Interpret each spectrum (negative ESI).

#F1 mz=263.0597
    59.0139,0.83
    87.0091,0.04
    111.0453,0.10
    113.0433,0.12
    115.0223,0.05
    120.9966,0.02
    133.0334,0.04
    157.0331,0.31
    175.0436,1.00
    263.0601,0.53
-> Candidate ion formulas, none certain: C10H15O6S- (score 0.82, explains 100%); C10H13ClFN2O3- (score 0.08, explains 85%). Top candidate: [M-H]- of C10H16O6S. If C10H15O6S-: peaks explained: 175.0436 C7H11O3S-, 157.0331 C7H9O2S-, 133.0334 C5H9O2S-, 115.0223 C5H7OS-, 113.0433 C6H9S-, 111.0453 C6H7O2-, 87.0091 C3H3O3-, 59.0139 C2H3O2-. CE 27.5.

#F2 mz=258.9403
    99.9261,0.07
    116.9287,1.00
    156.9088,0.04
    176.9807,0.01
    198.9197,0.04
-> Reads as inorganic or metal-containing ion. (p = 0.80). CE 27.5.

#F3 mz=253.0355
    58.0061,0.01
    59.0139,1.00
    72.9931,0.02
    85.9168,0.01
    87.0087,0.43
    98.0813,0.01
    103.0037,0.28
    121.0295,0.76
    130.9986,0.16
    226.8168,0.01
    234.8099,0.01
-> Tentatively Benzoyl meso-tartaric acid, O=C(OC(C(=O)O)C(O)C(=O)O)c1ccccc1 (C11H10O7, [M-H]-). Likely class: Benzene and substituted derivatives. (p = 0.67). CE 27.5.
Assigned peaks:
  59.0139 C2H3O2-
  87.0087 C3H3O3-
  103.0037 C3H3O4-
  121.0295 C7H5O2-
  130.9986 C4H3O5-
Chance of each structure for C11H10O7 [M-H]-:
  Benzoyl meso-tartaric acid, O=C(OC(C(=O)O)C(O)C(=O)O)c1ccccc1 (67%)
  4-benzoyloxy-2,3-dihydroxy-4-oxobutanoic acid, O=C(OC(=O)C(O)C(O)C(=O)O)c1ccccc1 (8%)
  not listed (25%)

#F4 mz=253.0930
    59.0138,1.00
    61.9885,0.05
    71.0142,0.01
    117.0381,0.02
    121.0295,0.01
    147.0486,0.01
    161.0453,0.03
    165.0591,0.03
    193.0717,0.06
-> C9H17O8-; most likely C7H14O6 as [M+CH3COO]-. No structure assigned. (p = 0.86). CE 27.5.
Assigned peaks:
  59.0138 C2H3O2-
  193.0717 C7H13O6-
Chance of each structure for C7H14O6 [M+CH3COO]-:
  Quebrachitol, COC1C(O)C(O)C(O)C(O)C1O (43%)
  Methyl beta-galactoside, COC1OC(CO)C(O)C(O)C1O (6%)
  6-O-Methyl-galactopyranose, COCC1OC(O)C(O)C(O)C1O (5%)
  not listed (46%)

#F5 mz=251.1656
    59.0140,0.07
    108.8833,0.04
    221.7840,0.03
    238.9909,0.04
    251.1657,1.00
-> Best ion formula, uncertain: C15H23O3-. CE 27.5.

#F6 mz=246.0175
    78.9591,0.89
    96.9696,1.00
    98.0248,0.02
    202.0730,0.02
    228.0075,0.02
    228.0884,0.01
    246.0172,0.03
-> [M-H]- of C8H10NO6P, probably Pyridoxal 5'-phosphate, Cc1ncc(COP(=O)(O)O)c(C=O)c1O. (p = 0.85). CE 27.5.
Assigned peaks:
  78.9591 O3P- metaphosphate
  96.9696 H2O4P- dihydrogen phosphate
  246.0172 C8H9NO6P- precursor
Chance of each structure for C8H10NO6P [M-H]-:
  Pyridoxal 5'-phosphate, Cc1ncc(COP(=O)(O)O)c(C=O)c1O (85%)
  not listed (15%)

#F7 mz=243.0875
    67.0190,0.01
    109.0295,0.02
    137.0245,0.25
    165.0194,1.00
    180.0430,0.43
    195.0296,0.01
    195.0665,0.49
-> Tentatively 1-(4-hydroxy-3,5-dimethoxyphenyl)propane-1,2,3-triol, COc1cc(C(O)C(O)CO)cc(OC)c1O (C11H16O6, [M-H]-). Likely class: Phenols. (p = 0.57). CE 27.5.
Assigned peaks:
  137.0245 C7H5O3-
  165.0194 C8H5O4-
  180.0430 C9H8O4-•
  195.0665 C10H11O4-
Chance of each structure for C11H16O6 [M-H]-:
  1-(4-hydroxy-3,5-dimethoxyphenyl)propane-1,2,3-triol, COc1cc(C(O)C(O)CO)cc(OC)c1O (57%)
  not listed (43%)

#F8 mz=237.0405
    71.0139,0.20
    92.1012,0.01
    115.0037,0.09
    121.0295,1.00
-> Tentatively 2-(benzoyloxy)butanedioic acid, O=C(O)CC(OC(=O)c1ccccc1)C(=O)O (C11H10O6, [M-H]-). Likely class: Benzene and substituted derivatives. (p = 0.70). CE 27.5.
Assigned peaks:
  71.0139 C3H3O2-
  115.0037 C4H3O4-
  121.0295 C7H5O2-
Chance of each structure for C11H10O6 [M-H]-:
  2-(benzoyloxy)butanedioic acid, O=C(O)CC(OC(=O)c1ccccc1)C(=O)O (70%)
  not listed (30%)

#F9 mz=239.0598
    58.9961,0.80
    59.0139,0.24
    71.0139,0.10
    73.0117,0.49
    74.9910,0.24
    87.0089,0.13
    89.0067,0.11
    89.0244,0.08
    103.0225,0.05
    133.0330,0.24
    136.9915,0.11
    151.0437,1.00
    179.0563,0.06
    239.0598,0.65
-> Best ion formula, uncertain: C8H15O6S-. (p = 0.76). CE 27.5.
Assigned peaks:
  58.9961 C2H3S-
  59.0139 C2H3O2-
  71.0139 C3H3O2-
  73.0117 C3H5S-
  74.9910 C2H3OS-
  87.0089 C3H3O3-
  89.0067 C3H5OS-
  89.0244 C3H5O3-
  103.0225 C4H7OS-
  133.0330 C5H9O2S-
  136.9915 C3H5O4S-
  151.0437 C5H11O3S-
  179.0563 C6H11O6-
  239.0598 C8H15O6S- precursor

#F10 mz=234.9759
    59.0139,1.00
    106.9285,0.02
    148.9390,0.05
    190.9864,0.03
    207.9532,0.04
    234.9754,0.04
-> Small ions: 59.0139 C2H3O2-. Candidate ion formulas, none certain: C6H4ClN2O6- (score 0.21, explains 79%). CE 27.5.

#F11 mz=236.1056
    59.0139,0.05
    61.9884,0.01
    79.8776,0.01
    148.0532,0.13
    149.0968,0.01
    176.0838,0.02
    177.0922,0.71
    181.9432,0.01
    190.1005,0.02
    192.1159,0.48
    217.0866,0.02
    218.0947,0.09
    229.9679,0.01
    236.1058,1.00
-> Mass differences fit H2O to 218.0947, CO2 to 192.1159. Small ions: 59.0139 C2H3O2-. Candidate ion formulas, none certain: C9H19NO4P- (score 0.27, explains 77%). CE 27.5.

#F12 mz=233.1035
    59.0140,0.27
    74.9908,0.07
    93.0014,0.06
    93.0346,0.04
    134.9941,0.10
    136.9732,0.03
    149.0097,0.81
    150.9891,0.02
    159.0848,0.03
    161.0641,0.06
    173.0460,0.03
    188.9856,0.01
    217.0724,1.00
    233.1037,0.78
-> Small ions: 59.0140 C2H3O2-. Candidate ion formulas, none certain: C11H21OS2- (score 0.12, explains 67%). CE 27.5.

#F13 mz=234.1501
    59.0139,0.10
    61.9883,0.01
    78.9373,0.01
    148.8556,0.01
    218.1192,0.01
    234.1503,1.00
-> C14H20NO2-; most likely C14H21NO2 as [M-H]-. No structure assigned. (p = 0.88). CE 27.5.
Assigned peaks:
  59.0139 C2H3O2-
  218.1192 C13H16NO2-
  234.1503 C14H20NO2- precursor

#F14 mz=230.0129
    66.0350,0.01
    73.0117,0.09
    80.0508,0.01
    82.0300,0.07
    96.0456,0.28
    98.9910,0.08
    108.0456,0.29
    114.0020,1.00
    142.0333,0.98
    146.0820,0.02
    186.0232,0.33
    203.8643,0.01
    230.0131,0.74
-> Tentatively O=C(O)C1CSC2(C(=O)O)CCC(=O)N12 (C8H9NO5S, [M-H]-). (p = 0.54). CE 27.5.
Assigned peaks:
  73.0117 C3H5S-
  82.0300 C4H4NO-
  96.0456 C5H6NO-
  98.9910 C4H3OS-
  108.0456 C6H6NO-
  114.0020 C4H4NOS-
  142.0333 C6H8NOS-
  186.0232 C7H8NO3S-
  230.0131 C8H8NO5S- precursor
Chance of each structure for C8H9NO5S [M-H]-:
  O=C(O)C1CSC2(C(=O)O)CCC(=O)N12 (54%)
  not listed (46%)

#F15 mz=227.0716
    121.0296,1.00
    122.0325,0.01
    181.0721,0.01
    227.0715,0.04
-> C14H11O3-; most likely C14H12O3 as [M-H]-. No structure assigned. (p = 0.88). CE 27.5.
Assigned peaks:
  121.0296 C7H5O2-
  227.0715 C14H11O3- precursor

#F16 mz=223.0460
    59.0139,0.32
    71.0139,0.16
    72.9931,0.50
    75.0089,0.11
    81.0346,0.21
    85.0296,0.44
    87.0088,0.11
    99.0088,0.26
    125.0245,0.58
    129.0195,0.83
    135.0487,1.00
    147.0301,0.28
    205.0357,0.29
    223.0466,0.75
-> Mass differences fit H2O to 205.0357. Small ions: 147.0301 C5H7O5-, 129.0195 C5H5O4-, 99.0088 C4H3O3-, 87.0088 C3H3O3-, 85.0296 C4H5O2-, 75.0089 C2H3O3-, 72.9931 C2HO3-, 71.0139 C3H3O2-, 59.0139 C2H3O2-. CE 27.5.

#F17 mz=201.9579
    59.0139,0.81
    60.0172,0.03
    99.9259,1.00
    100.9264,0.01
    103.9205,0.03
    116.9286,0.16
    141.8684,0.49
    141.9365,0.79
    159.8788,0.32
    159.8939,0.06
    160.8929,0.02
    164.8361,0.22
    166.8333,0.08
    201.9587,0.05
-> Reads as inorganic or metal-containing ion. (p = 0.80). CE 27.5.

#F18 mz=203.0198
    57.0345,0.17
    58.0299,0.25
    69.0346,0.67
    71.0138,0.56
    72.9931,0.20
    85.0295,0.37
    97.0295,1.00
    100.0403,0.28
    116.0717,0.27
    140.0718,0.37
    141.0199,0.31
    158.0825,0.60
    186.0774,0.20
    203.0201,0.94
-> C7H7O7-; most likely C7H8O7 as [M-H]-. No structure assigned. (p = 0.85). CE 27.5.
Assigned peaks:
  57.0345 C3H5O-
  69.0346 C4H5O-
  71.0138 C3H3O2-
  72.9931 C2HO3-
  85.0295 C4H5O2-
  97.0295 C5H5O2-
  141.0199 C6H5O4-
  203.0201 C7H7O7- precursor
Chance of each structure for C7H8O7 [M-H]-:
  Daucic acid, O=C(O)C1=CC(O)C(O)C(C(=O)O)O1 (10%)
  not listed (90%)

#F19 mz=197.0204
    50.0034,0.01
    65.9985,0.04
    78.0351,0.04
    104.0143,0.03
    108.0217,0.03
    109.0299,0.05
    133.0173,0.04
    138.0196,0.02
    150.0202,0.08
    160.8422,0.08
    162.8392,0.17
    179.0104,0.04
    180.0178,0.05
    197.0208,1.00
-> C7H5N2O5-; most likely C7H6N2O5 as [M-H]-. No structure assigned. CE 27.5.

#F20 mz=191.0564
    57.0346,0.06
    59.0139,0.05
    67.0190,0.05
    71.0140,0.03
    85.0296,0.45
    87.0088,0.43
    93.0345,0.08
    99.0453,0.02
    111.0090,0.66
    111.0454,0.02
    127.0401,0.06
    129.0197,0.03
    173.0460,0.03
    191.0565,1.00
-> [M-H]- of C7H12O6, probably Quinic acid, O=C(O)C1(O)CC(O)C(O)C(O)C1. (p = 0.82). CE 27.5.
Assigned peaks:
  57.0346 C3H5O-
  59.0139 C2H3O2- acetate or sugar cross-ring ion
  67.0190 C4H3O-
  71.0140 C3H3O2-
  85.0296 C4H5O2-
  87.0088 C3H3O3-
  93.0345 C6H5O-
  111.0090 C5H3O3-
  127.0401 C6H7O3-
  129.0197 C5H5O4-
  191.0565 C7H11O6- precursor
Chance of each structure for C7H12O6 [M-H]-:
  Quinic acid, O=C(O)C1(O)CC(O)C(O)C(O)C1 (82%)
  not listed (18%)

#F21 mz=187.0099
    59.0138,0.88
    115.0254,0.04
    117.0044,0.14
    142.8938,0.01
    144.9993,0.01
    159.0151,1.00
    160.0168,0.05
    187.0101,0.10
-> Mass differences fit CO to 159.0151. CE 27.5.

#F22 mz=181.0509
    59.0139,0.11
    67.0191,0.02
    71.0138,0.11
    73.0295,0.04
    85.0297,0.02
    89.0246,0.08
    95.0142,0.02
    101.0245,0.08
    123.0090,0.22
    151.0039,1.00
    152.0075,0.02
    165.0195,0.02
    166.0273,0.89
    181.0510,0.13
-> Tentatively Syringaldehyde, COc1cc(C=O)cc(OC)c1O (C9H10O4, [M-H]-). (p = 0.59). CE 27.5.
Assigned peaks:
  59.0139 C2H3O2-
  71.0138 C3H3O2-
  73.0295 C3H5O2-
  89.0246 C3H5O3-
  101.0245 C4H5O3-
  166.0273 C8H6O4-•
  181.0510 C9H9O4- precursor
Chance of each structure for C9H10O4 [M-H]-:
  Syringaldehyde, COc1cc(C=O)cc(OC)c1O (59%)
  3,4-Dimethoxy-5-hydroxybenzaldehyde, COc1cc(C=O)cc(O)c1OC (4%)
  not listed (37%)

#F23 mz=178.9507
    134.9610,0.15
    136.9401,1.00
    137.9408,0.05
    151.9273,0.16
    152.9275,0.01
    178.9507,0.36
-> Reads as inorganic or metal-containing ion. (p = 0.80). CE 27.5.

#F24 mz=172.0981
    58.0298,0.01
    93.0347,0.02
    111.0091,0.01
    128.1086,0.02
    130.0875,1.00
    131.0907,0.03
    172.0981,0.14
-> Tentatively N-acetyl-l-leucine, CC(=O)NC(CC(C)C)C(=O)O or a related isomer (C8H15NO3, [M-H]-). (p = 0.52). CE 27.5.
Assigned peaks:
  130.0875 C6H12NO2-
  172.0981 C8H14NO3- precursor
Chance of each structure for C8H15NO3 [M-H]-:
  N-acetyl-l-leucine, CC(=O)NC(CC(C)C)C(=O)O (52%)
  N-Acetyl-allo-isoleucine, CCC(C)C(NC(C)=O)C(=O)O (19%)
  not listed (29%)

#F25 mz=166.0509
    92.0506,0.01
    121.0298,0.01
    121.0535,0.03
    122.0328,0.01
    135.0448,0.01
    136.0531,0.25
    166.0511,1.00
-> C8H8NO3-; most likely C8H9NO3 as [M-H]-. No structure assigned. CE 27.5.

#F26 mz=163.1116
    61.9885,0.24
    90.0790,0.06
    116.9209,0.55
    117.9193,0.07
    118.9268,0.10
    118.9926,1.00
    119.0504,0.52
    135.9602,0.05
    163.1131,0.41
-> Best ion formula, uncertain: C11H15O-. Much of the strong signal is not assigned to this ion. CE 27.5.

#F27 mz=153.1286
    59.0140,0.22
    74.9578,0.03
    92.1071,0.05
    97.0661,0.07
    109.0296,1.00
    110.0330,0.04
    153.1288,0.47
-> Small ions: 97.0661 C6H9O-. CE 27.5.

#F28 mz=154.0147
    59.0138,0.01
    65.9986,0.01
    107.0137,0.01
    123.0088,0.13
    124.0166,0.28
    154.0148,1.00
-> Tentatively 4-Nitrocatechol, O=[N+]([O-])c1ccc(O)c(O)c1 (C6H5NO4, [M-H]-). CE 27.5.

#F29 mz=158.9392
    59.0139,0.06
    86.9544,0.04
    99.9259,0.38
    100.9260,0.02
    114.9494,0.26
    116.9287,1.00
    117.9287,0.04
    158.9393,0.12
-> Reads as inorganic or metal-containing ion. (p = 0.80). CE 27.5.

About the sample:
Organism listed for the study: Crataegus pinnatifida
Instrument: Q Exactive
Dataset: Reference metabolome of Crataegus pinnatifida, several tissues, redundant spectra removed
